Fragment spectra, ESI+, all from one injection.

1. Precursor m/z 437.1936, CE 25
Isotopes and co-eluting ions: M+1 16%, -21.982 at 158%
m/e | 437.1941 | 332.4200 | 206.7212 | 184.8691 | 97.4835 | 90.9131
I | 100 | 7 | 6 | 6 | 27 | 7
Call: Ion formula probably C24H30NaO6+. Another ion of the same compound would help confirm this. RT = 7.2 min

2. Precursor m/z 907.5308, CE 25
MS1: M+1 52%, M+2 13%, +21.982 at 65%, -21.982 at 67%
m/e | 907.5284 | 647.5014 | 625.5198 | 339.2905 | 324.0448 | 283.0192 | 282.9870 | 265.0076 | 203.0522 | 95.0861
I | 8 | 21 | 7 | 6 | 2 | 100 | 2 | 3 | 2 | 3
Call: The ion is C47H81NaO13P+. RT = 7.2 min

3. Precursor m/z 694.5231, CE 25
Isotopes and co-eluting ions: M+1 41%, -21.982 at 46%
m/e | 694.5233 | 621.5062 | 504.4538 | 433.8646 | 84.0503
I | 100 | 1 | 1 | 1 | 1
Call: The ion is C38H73NNaO8+. Another ion of the same compound would help confirm this. RT = 7.3 min

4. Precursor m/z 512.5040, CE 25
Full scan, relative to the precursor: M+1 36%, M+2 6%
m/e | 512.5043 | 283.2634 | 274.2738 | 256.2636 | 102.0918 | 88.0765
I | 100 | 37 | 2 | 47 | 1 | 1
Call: The ion is C32H66NO3+. RT = 7.3 min

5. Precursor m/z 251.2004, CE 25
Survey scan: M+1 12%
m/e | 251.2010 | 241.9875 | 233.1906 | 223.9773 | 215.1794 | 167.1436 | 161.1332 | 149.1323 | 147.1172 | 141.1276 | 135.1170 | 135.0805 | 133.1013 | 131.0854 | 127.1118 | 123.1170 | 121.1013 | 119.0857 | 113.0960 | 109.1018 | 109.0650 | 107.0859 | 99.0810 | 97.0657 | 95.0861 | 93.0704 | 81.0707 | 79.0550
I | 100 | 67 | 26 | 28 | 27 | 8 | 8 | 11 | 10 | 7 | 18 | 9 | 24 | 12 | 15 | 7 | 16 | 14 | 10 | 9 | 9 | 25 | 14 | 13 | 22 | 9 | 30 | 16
ion | precursor | - | C16H25O+ loss of H2O | - | - | C11H19O+ loss of C5H8O | C12H17+ loss of C4H10O2 | C11H17+ | C11H15+ | C9H17O+ | C10H15+ | C9H11O+ | C10H13+ | C10H11+ | C8H15O+ | C9H15+ | C9H13+ | C9H11+ | C7H13O+ | C8H13+ | C7H9O+ | C8H11+ | C6H11O+ | C6H9O+ | C7H11+ | C7H9+ | C6H9+ | C6H7+
Call: The ion is C16H27O2+. (p = 0.91). RT = 7.3 min

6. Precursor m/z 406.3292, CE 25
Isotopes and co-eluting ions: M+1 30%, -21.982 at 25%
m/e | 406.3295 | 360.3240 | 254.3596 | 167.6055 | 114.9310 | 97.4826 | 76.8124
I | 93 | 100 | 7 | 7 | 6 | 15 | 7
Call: Ion formula probably C23H45NNaO3+. This scan alone may not settle the call. RT = 7.3 min

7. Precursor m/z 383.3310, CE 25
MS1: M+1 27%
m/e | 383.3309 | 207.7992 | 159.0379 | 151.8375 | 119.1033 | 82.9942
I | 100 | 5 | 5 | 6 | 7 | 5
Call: Ion formula probably C27H43O+. This scan alone may not settle the call. RT = 7.2 min

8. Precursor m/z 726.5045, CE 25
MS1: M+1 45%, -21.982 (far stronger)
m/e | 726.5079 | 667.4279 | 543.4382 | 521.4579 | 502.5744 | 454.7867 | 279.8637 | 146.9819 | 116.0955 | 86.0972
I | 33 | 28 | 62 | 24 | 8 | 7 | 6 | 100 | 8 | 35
ion | precursor | - | - | - | - | - | - | C2H5NaO4P+ | - | C5H12N+
Call: Ion C38H74NNaO8P+, likely [M+Na]+ of C38H74NO8P; structure open. (p = 0.85). RT = 7.2 min

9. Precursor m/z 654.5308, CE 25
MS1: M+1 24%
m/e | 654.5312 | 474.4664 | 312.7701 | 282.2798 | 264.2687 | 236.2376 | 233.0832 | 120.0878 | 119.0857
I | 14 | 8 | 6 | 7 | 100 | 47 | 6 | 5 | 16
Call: The ion is C38H72NO7+. RT = 7.3 min

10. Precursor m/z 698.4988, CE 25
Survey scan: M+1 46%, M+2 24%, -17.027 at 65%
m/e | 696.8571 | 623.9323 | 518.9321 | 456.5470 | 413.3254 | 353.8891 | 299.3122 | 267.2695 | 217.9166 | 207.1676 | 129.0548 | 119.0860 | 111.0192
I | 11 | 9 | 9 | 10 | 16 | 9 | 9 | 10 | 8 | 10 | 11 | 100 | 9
ion | - | - | - | - | - | - | - | C18H35O+ | - | - | C6H9O3+ | C9H11+ | -
Call: Tentatively CCCCCCCCCCCCCCCCCC(=O)OCC(O)C1OC(c2ccc(C)c(C)c2)OC2COC(c3ccc(C)c(C)c3)OC21 or a related isomer (C42H64O7, [M+NH4]+). This scan alone may not settle the call. (p = 0.51). RT = 7.2 min.
Structure candidates for C42H64O7 [M+NH4]+, most likely first: CCCCCCCCCCCCCCCCCC(=O)OCC(O)C1OC(c2ccc(C)c(C)c2)OC2COC(c3ccc(C)c(C)c3)OC21: 0.51 | other: 0.49

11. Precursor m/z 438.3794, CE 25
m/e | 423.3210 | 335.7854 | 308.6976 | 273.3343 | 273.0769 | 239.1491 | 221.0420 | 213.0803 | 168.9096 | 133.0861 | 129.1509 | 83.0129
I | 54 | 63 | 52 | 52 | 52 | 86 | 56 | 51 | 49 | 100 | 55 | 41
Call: Ion formula probably C23H52NO6+. This scan alone may not settle the call. The spectrum may be mixed. RT = 7.2 min

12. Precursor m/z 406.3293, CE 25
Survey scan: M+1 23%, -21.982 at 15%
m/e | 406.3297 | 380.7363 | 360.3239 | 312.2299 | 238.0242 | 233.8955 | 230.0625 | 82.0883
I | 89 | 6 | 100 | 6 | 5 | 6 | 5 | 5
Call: Ion formula probably C23H45NNaO3+. This scan alone may not settle the call. RT = 7.2 min

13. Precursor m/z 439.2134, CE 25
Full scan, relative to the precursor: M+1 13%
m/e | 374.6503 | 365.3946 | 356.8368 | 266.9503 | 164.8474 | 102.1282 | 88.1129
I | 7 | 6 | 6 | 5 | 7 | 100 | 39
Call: By mass alone: 102.1282 C6H16N+, 88.1129 C5H14N+. RT = 7.2 min

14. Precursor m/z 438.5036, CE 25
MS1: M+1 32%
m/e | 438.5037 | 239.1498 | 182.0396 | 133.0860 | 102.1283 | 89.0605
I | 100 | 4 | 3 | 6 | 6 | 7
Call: Ion formula probably C30H64N+. RT = 7.2 min

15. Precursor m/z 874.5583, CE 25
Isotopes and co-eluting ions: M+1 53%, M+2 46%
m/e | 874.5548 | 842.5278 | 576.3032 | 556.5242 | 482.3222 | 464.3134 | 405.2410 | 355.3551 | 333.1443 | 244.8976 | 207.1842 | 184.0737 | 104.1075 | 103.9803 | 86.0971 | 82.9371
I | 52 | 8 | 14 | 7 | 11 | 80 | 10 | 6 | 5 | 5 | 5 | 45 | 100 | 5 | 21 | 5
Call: By mass alone: 104.1075 C5H14NO+, 86.0971 C5H12N+. RT = 7.2 min

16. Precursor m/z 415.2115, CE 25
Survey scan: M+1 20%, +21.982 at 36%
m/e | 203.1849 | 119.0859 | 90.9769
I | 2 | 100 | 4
ion | - | C9H11+ | -
Call: Ion formula probably C24H31O6+. (p = 0.52). RT = 7.3 min.
Structure candidates for C24H32O7 [M+H-H2O]+, most likely first: Schizandrin, COc1cc2c(c(OC)c1OC)-c1c(cc(OC)c(OC)c1OC)CC(C)(O)C(C)C2: 0.30 | other: 0.70

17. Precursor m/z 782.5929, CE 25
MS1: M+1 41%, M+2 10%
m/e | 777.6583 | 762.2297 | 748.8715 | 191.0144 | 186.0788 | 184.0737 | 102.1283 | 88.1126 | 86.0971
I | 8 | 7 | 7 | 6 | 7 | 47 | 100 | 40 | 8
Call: By mass alone: 102.1283 C6H16N+, 88.1126 C5H14N+, 86.0971 C5H12N+. RT = 7.3 min

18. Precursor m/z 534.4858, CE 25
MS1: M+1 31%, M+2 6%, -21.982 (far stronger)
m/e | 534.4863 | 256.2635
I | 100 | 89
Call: The ion is C32H65NNaO3+. Another ion of the same compound would help confirm this. RT = 7.2 min

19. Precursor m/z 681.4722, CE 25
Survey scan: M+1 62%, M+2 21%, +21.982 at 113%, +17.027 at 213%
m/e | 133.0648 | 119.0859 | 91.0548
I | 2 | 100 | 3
ion | - | C9H11+ | -
Call: Ion formula probably C42H65O7+. Another ion of the same compound would help confirm this. (p = 0.79). RT = 7.3 min

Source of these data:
Source: Homo sapiens
MS platform: Thermo Q Exactive Orbitrap
This injection: a blank or control run
Genotype: control shRNA (shNC)
Extract: methanol-chloroform lipid extraction
Method: positive ion mode
Material: renal cancer cells
Medium: DMEM with 10% fetal bovine serum
Strain: RCC4
Study: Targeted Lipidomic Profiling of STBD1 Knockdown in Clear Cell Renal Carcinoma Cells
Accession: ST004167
